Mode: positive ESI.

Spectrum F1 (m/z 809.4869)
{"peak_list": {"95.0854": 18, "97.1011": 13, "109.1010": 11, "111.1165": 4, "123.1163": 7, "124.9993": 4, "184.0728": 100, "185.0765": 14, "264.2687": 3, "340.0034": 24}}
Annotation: Fragments with one fitting formula: 123.1163 C9H15+, 109.1010 C8H13+, 97.1011 C7H13+, 95.0854 C7H11+. Formula: undetermined. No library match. It comes off at 4046 s.

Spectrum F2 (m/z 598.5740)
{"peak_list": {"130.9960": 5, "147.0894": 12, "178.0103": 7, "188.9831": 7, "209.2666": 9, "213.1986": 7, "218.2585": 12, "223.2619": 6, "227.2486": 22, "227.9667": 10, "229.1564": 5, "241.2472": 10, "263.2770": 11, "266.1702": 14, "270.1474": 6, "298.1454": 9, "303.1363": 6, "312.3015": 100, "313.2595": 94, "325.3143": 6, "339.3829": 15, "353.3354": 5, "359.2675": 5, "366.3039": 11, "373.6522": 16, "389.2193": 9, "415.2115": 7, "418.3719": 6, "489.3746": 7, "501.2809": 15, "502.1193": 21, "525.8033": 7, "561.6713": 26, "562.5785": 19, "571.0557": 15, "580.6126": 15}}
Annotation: Ion formula probably C37H76NO4+. It comes off at 4030 s.

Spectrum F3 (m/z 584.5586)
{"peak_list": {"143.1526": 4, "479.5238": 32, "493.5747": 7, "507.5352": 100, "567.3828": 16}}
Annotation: Ion formula probably C36H74NO4+. A better scan would help confirm this. (p = 0.72). It comes off at 4044 s.

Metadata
Species: Mus musculus
Instrument: LTQ Orbitrap Velos
Preparation in this study: MPLEx chloroform/methanol extraction of homogenized cortex, lipid phase analysed by reversed-phase LC-MS/MS (C18 HSS T3 150 mm column), positive mode, LTQ Orbitrap Velos.
Strain: C57BL/6J
Time: 1 days
Material: brain cortex
Method: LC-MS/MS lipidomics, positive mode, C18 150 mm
Treatment: mock (PBS)
Extract: MPLEx chloroform/methanol, lipid phase
Study: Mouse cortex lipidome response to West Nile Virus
